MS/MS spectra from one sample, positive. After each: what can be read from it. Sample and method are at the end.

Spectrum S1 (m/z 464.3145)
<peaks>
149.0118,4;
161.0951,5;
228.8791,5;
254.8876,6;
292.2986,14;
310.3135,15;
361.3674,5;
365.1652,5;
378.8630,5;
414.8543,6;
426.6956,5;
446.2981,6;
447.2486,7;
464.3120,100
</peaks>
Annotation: The ion is C23H47NO6P+. A better scan would help confirm this. RT 4.8 min.

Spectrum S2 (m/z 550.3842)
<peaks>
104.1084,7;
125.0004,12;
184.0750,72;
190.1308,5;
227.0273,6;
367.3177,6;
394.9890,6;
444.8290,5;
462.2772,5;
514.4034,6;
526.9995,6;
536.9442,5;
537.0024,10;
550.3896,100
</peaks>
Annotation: Likely formula C28H56NO7P ([M+H]+, ion C28H57NO7P+). RT 5.6 min.
Peak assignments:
- 125.0004 = C2H6O4P+
- 184.0750 = C12H10NO+
- 367.3177 = C23H43O3+
- 550.3896 = C28H57NO7P+ (precursor)

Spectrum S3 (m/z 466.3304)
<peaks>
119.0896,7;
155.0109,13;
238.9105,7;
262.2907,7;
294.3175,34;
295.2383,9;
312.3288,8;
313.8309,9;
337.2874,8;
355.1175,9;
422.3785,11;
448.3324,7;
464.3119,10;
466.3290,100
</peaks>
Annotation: Ion formula probably C23H49NO6P+. RT 5.6 min.

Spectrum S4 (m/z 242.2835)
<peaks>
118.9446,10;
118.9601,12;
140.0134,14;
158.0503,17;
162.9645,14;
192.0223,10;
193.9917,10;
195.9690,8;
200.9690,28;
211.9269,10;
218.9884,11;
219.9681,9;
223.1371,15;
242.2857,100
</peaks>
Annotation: Ion formula probably C16H36N+. A better scan would help confirm this. Some main peaks are unassigned, so the spectrum may be mixed. RT 5.9 min.

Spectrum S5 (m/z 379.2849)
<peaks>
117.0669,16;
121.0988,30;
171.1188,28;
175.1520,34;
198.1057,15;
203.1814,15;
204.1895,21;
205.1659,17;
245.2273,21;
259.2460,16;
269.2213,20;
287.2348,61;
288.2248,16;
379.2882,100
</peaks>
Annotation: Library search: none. No formula scored well. RT 6.2 min.

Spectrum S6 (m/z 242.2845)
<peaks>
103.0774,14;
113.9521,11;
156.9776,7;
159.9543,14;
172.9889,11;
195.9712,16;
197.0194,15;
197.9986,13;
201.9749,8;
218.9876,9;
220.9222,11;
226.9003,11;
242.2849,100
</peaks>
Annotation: Ion formula probably C16H36N+. A better scan would help confirm this. Some main peaks are unassigned, so the spectrum may be mixed. RT 6.4 min.

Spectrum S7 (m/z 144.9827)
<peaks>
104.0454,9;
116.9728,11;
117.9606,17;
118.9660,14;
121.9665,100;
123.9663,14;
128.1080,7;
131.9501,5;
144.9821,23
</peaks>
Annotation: Reads as inorganic or metal-containing ion. RT 6.5 min.

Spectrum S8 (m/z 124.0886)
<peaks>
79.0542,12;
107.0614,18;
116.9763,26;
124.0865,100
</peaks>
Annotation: Ion formula probably C6H10N3+. A better scan would help confirm this. RT 6.6 min.

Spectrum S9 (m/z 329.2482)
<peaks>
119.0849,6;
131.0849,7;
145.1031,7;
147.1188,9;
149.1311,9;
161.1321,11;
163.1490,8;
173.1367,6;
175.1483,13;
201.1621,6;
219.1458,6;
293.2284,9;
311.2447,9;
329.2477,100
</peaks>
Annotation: Ion formula probably C22H33O2+. RT 6.9 min.

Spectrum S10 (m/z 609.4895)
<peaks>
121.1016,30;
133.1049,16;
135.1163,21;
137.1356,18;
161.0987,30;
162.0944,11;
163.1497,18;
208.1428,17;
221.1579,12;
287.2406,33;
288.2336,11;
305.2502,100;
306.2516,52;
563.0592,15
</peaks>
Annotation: Ion formula probably C40H65O4+. A better scan would help confirm this. RT 7.0 min.

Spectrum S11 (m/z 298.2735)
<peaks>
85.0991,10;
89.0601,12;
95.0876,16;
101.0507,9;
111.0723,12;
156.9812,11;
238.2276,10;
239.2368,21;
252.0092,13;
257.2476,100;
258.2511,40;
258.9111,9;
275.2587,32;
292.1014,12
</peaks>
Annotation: The ion is C18H36NO2+. A better scan would help confirm this. RT 7.7 min.

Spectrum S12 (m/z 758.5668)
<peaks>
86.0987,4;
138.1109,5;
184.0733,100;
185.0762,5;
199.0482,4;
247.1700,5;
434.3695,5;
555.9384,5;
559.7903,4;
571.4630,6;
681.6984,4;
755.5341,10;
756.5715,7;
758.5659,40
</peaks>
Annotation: Likely formula C42H80NO8P ([M+H]+, ion C42H81NO8P+). Likely class: Glycerophospholipids. RT 7.8 min.
Peak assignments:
- 247.1700 = C16H23O2+
- 758.5659 = C42H81NO8P+ (precursor)

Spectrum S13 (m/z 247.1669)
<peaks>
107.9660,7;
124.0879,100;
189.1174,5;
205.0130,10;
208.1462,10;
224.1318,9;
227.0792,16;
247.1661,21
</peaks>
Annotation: Ion formula probably C12H19N6+. A better scan would help confirm this. RT 7.9 min.
Peak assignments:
- 124.0879 = C6H10N3+
- 247.1661 = C12H19N6+ (precursor)

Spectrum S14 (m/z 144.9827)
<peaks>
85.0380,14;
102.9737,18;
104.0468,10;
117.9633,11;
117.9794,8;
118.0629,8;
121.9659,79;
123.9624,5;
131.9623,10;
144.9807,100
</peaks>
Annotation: Reads as inorganic or metal-containing ion. RT 8.2 min.

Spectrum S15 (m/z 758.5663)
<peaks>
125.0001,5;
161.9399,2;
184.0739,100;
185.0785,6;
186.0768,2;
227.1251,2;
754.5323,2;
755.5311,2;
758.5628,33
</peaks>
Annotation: A weak lead: PC 34:2, C42H80NO8P, [M+H]+. RT 8.4 min.
Peak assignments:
- 125.0001 = C2H6O4P+
- 758.5628 = C42H81NO8P+ (precursor)

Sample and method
Organism: Mus musculus
MS platform: maXis
Run details: health: autism spectrum disorder model
Title: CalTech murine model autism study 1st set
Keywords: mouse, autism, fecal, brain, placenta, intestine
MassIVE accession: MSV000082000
